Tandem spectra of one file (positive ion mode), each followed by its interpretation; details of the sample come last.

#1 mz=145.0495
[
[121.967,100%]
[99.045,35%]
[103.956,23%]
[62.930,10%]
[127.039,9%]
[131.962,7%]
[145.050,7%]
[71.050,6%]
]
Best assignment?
Ion formula C6H9O4+; adduct and structure open. Much of the strong signal is not assigned to this ion. Retention 13.1 min.

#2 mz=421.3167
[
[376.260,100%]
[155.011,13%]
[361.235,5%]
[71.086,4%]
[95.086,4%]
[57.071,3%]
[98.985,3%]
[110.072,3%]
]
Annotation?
Neutral losses: C2H7N to 376.260. Formula candidates: C23H41N4O3+ 0.23. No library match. Retention 13.1 min.

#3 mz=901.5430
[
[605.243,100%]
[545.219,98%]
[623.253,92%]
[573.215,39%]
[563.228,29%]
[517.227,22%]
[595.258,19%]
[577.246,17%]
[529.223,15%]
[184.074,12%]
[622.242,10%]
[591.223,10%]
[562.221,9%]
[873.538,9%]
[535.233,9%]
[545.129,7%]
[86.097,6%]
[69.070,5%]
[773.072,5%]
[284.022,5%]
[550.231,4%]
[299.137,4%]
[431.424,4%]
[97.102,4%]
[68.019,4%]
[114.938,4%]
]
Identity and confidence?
Tentative composition C55H73N4O7+. Confidence 0.64. Retention 13.1 min.
Structure candidates for C55H72N4O7 [M+H]+, most likely first: C=Cc1c(C)c2cc3nc(c4c5[nH]c(cc6nc(cc1[nH]2)C(C=O)=C6CC)c(C)c5C(=O)C4(O)C(=O)OC)C(CCC(=O)OCC=C(C)CCCC(C)CCCC(C)CCCC(C)C)C3C 0.43; something else 0.57
Fragment ions: 623.253 C35H35N4O7+; 605.243 C35H33N4O6+; 595.258 C34H35N4O6+; 577.246 C34H33N4O5+; 573.215 C34H29N4O5+; 545.219 C33H29N4O4+; 529.223 C32H33O7+; 431.424 C25H55N2O3+; 299.137 C12H19N4O5+; 184.074 C9H12O4+•; 86.097 C5H12N+; 69.070 C5H9+

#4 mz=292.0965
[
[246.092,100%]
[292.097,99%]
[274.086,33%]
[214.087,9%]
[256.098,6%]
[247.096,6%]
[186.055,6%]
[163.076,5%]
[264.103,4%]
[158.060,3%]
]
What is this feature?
Neutral losses: H2O to 274.086, CH2O2 to 246.092. No formula scored well. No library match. Retention 13.1 min.

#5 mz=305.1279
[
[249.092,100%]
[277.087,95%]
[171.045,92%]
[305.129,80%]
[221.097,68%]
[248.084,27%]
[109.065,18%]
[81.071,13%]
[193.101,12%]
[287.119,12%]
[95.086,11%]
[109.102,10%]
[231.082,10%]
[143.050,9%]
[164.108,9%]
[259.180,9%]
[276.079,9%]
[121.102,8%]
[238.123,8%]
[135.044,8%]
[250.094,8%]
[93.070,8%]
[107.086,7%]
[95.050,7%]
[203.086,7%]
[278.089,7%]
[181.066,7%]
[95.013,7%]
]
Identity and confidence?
Neutral losses: H2O to 287.119. Fragments with one fitting formula: 164.108 C10H14NO+, 121.102 C9H13+, 109.102 C8H13+, 109.065 C7H9O+, 107.086 C8H11+, 95.086 C7H11+, 95.050 C6H7O+, 95.013 C5H3O2+, 93.070 C7H9+, 81.071 C6H9+. No formula scored well. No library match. Retention 13.1 min.

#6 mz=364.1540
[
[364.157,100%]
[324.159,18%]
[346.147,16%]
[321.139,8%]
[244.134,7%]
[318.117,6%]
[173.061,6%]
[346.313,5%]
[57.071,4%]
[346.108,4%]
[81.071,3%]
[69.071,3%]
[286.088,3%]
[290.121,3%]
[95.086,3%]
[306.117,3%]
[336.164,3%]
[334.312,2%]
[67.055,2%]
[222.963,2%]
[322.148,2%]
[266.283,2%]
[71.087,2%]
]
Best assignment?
Fragments with one fitting formula: 95.086 C7H11+, 81.071 C6H9+, 69.071 C5H9+, 57.071 C4H9+. No formula scored well. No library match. Retention 13.1 min.

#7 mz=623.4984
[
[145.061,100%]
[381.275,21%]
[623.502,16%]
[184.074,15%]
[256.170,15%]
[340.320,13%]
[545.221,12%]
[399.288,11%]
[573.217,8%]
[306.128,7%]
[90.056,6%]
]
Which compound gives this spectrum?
Fragments with one fitting formula: 145.061 C5H9N2O3+, 90.056 C3H8NO2+. Formula candidates: C36H67N2O6+ 0.36. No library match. Retention 13.1 min.

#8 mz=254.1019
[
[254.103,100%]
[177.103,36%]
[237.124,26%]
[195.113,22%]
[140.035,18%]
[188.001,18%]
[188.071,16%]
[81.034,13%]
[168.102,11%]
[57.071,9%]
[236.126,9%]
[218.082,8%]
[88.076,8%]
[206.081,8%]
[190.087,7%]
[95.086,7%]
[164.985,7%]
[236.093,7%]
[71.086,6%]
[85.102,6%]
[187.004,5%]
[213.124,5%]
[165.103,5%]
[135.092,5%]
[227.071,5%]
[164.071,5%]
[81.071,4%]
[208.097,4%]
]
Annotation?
Neutral losses: H2O to 236.093, 2 H2O to 218.082, CH2O2 + H2O to 190.087, C3H2O3 to 168.102. Fragments with one fitting formula: 140.035 C6H6NO3+, 135.092 C8H11N2+, 95.086 C7H11+, 88.076 C4H10NO+, 85.102 C6H13+, 81.071 C6H9+, 81.034 C5H5O+, 71.086 C5H11+. No formula scored well. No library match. Retention 13.1 min.

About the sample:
Source given for the study: cereal vinegar sediment (food)
MS platform: Q Exactive HF-X
Run details: method: positive mode, HSS T3, Q Exactive HF-X; material: cereal vinegar sediment; extract: 80% methanol
Title: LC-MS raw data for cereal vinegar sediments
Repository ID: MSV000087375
